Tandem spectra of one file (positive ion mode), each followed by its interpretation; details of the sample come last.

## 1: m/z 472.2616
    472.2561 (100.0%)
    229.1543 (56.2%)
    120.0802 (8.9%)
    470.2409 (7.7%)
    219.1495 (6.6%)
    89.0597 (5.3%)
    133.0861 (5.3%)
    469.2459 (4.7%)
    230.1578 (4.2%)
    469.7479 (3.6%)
Small ions: 133.0861 C6H13O3+, 89.0597 C4H9O2+. Retention 238 s.

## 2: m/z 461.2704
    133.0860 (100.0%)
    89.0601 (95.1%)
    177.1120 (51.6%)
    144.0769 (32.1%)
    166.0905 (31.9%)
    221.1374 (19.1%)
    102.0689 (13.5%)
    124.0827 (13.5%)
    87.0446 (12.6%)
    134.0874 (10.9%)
Small ions: 144.0769 C5H10N3O2+, 133.0860 C6H13O3+. Retention 238 s.

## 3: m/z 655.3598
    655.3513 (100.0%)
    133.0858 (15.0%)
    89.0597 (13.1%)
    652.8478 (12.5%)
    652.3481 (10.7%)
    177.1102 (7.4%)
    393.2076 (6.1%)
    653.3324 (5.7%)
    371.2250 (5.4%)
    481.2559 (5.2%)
Ion formula probably C28H56NaO15+. This scan alone may not settle the call. Retention 238 s.

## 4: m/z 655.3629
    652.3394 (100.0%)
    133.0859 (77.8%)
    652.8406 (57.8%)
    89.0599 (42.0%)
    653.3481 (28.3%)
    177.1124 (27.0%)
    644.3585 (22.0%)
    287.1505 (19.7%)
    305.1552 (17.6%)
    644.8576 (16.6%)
Small ions: 133.0859 C6H13O3+, 89.0599 C4H9O2+. Retention 240 s.

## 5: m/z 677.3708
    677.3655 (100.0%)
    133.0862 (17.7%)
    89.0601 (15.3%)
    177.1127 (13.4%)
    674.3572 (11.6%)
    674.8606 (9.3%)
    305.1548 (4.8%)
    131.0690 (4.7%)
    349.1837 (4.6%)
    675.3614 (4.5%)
Small ions: 133.0862 C6H13O3+, 89.0601 C4H9O2+. Retention 240 s.

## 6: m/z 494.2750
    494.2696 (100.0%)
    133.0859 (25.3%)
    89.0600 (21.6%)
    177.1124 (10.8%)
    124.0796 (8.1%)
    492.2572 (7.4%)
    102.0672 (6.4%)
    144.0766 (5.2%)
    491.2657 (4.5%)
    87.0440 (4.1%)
Small ions: 144.0766 C5H10N3O2+, 133.0859 C6H13O3+, 89.0600 C4H9O2+, 87.0440 C4H7O2+. Retention 241 s.

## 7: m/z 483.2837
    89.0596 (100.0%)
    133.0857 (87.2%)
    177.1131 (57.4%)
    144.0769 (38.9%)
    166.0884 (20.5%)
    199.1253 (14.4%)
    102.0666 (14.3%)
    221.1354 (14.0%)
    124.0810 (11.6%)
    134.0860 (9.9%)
Small ions: 144.0769 C5H10N3O2+, 133.0857 C6H13O3+, 102.0666 C3H8N3O+, 89.0596 C4H9O2+. Retention 241 s.

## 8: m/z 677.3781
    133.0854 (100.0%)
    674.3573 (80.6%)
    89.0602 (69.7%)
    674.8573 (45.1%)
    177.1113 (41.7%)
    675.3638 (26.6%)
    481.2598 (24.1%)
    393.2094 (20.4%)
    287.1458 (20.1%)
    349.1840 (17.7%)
Small ions: 133.0854 C6H13O3+. Retention 241 s.

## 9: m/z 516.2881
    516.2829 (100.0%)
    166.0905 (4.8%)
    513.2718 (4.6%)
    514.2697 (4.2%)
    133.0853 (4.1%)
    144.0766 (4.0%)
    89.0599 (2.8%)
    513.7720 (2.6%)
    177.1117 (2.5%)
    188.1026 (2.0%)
Small ions: 144.0766 C5H10N3O2+, 89.0599 C4H9O2+. Retention 241 s.

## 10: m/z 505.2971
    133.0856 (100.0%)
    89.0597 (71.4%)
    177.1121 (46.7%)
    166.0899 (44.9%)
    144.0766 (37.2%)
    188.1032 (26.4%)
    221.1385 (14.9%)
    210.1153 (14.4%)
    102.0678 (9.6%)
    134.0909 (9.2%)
Small ions: 144.0766 C5H10N3O2+, 133.0856 C6H13O3+, 89.0597 C4H9O2+. Retention 242 s.

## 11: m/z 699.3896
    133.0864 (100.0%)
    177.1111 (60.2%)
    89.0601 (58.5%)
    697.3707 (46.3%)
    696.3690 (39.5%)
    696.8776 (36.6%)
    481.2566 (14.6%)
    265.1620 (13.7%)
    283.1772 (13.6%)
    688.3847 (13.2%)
Small ions: 89.0601 C4H9O2+. Retention 242 s.

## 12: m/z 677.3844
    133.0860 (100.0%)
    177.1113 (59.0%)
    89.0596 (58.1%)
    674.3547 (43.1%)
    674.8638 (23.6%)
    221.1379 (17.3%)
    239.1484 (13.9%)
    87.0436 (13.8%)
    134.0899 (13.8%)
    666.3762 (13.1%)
Small ions: 133.0860 C6H13O3+, 89.0596 C4H9O2+, 87.0436 C4H7O2+. Retention 244 s.

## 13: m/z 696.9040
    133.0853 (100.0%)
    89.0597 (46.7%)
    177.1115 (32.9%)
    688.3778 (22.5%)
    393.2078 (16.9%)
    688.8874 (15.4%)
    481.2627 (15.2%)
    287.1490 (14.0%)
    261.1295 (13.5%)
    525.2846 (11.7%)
Small ions: 89.0597 C4H9O2+. Retention 244 s.

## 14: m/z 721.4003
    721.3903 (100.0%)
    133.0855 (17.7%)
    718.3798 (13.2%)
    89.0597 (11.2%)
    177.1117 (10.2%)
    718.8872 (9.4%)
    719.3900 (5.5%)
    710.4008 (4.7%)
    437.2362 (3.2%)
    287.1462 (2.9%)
Small ions: 133.0855 C6H13O3+, 89.0597 C4H9O2+. Retention 245 s.

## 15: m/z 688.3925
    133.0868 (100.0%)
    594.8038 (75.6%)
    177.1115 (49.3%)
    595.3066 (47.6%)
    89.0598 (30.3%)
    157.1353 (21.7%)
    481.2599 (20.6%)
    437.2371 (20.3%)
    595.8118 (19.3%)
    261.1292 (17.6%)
Small ions: 89.0598 C4H9O2+. Retention 245 s.

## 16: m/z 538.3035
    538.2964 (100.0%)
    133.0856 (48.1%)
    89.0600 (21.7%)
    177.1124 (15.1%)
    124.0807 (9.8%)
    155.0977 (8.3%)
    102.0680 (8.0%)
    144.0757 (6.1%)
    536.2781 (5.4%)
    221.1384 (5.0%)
Small ions: 133.0856 C6H13O3+, 89.0600 C4H9O2+. Retention 245 s.

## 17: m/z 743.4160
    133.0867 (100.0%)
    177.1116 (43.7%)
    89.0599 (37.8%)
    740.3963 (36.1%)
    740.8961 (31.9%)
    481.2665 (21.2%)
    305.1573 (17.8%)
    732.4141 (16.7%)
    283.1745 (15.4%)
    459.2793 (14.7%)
Small ions: 89.0599 C4H9O2+. Retention 245 s.

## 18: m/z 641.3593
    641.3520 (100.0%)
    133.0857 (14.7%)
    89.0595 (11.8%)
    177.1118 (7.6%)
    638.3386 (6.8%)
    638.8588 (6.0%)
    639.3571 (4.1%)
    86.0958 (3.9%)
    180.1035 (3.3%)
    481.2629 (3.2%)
Small ions: 133.0857 C6H13O3+, 89.0595 C4H9O2+. Retention 246 s.

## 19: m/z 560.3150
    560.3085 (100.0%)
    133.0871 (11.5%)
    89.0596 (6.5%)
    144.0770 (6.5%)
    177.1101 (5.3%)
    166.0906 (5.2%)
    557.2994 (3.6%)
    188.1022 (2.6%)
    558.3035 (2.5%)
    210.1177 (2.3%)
Small ions: 144.0770 C5H10N3O2+, 89.0596 C4H9O2+. Retention 246 s.

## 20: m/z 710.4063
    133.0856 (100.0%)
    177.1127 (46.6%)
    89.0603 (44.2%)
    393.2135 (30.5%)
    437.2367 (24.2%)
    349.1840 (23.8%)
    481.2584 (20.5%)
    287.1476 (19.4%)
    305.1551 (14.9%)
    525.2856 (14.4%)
Small ions: 133.0856 C6H13O3+. Retention 246 s.

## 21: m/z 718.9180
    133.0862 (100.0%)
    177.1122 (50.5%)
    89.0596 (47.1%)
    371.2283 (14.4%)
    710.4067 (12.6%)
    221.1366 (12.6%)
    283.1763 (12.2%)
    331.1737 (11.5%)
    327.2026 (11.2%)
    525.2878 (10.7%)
Small ions: 133.0862 C6H13O3+, 89.0596 C4H9O2+. Retention 247 s.

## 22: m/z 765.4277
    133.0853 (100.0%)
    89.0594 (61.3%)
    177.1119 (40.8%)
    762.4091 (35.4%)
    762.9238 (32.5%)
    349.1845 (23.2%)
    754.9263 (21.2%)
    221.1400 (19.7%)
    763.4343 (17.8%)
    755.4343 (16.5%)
Small ions: 89.0594 C4H9O2+. Retention 248 s.

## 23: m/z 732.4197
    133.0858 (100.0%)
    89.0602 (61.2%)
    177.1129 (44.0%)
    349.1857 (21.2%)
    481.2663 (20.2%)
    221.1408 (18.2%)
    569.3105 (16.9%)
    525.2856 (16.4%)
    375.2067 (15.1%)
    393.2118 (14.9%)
Small ions: 133.0858 C6H13O3+. Retention 248 s.

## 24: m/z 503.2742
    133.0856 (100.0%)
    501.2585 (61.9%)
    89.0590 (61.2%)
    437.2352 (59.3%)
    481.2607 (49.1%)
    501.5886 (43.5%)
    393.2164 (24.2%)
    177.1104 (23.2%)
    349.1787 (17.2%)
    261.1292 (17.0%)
Small ions: 133.0856 C6H13O3+. Retention 248 s.

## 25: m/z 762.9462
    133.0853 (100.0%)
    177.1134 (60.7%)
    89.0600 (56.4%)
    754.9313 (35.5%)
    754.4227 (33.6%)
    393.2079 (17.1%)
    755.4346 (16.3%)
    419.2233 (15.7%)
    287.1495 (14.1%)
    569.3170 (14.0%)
Small ions: 89.0600 C4H9O2+. Retention 248 s.

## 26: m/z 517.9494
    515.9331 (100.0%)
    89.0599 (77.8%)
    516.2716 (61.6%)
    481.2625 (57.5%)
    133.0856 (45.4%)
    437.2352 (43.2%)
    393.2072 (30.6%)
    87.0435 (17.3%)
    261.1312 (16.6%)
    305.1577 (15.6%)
Small ions: 133.0856 C6H13O3+, 89.0599 C4H9O2+. Retention 249 s.

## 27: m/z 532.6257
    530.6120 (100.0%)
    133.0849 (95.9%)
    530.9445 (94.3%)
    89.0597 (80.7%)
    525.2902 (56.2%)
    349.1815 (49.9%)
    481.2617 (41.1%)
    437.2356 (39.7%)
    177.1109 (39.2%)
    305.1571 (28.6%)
Small ions: 89.0597 C4H9O2+. Retention 250 s.

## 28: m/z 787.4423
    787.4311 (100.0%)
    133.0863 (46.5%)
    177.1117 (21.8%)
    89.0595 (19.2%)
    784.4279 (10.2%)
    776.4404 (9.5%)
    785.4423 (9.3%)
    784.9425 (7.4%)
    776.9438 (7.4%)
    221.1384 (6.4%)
Small ions: 133.0863 C6H13O3+, 89.0595 C4H9O2+. Retention 250 s.

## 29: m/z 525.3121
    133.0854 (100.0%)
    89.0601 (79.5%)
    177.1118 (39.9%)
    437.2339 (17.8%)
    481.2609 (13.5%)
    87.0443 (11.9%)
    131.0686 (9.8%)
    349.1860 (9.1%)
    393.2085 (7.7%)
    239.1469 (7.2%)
Small ions: 133.0854 C6H13O3+, 89.0601 C4H9O2+, 87.0443 C4H7O2+. Retention 252 s.

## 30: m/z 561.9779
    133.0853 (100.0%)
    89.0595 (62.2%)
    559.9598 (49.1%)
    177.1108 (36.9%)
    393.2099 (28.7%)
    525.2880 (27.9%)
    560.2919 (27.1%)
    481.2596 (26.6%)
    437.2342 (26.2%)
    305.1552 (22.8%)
Small ions: 89.0595 C4H9O2+. Retention 253 s.

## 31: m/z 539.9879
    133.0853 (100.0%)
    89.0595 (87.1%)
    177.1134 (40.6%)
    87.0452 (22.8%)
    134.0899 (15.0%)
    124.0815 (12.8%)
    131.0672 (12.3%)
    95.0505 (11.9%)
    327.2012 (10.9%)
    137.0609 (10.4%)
Small ions: 89.0595 C4H9O2+. Retention 254 s.

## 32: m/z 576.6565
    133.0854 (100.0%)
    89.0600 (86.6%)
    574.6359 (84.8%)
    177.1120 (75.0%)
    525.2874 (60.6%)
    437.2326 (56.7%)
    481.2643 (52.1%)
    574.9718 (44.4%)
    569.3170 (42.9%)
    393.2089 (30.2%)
Small ions: 133.0854 C6H13O3+, 89.0600 C4H9O2+. Retention 255 s.

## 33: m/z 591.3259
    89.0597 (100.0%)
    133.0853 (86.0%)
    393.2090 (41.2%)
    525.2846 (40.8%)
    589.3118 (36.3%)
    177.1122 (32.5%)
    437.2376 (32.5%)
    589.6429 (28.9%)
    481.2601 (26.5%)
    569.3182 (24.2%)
Small ions: 89.0597 C4H9O2+. Retention 255 s.

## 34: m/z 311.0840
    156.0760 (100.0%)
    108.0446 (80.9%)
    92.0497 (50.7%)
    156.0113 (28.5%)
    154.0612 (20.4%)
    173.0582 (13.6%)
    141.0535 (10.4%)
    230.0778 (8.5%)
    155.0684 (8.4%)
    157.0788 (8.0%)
Likely Sulfadimethoxine, COc1cc(NS(=O)(=O)c2ccc(N)cc2)nc(OC)n1 (C12H14N4O4S, [M+H]+). Class: Benzene and substituted derivatives. Retention 262 s.
Annotated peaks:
173.0582 C9H7N3O+•
156.0760 C6H10N3O2+ (piece *Nc1cc(OC)nc(OC)n1)
156.0113 C6H6NO2S+ (piece *S(=O)(=O)c1ccc(N)cc1)
154.0612 C6H8N3O2+ (piece *Nc1cc(OC)nc(OC)n1)
141.0535 C5H7N3O2+•
108.0446 C6H6NO+
92.0497 C6H6N+ (piece *c1ccc(N)cc1)
Possible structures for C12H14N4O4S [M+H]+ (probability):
Sulfadimethoxine, COc1cc(NS(=O)(=O)c2ccc(N)cc2)nc(OC)n1, p=77%
sulphamoprine, COc1cc(OC)nc(NS(=O)(=O)c2ccc(N)cc2)n1, p=9%
Sulfadoxine, COc1ncnc(NS(=O)(=O)c2ccc(N)cc2)c1OC, p=5%
something else, p=9%

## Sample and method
Source: Homo sapiens
Instrument: maXis
Material: feces
Clinical group: Crohn's disease
Data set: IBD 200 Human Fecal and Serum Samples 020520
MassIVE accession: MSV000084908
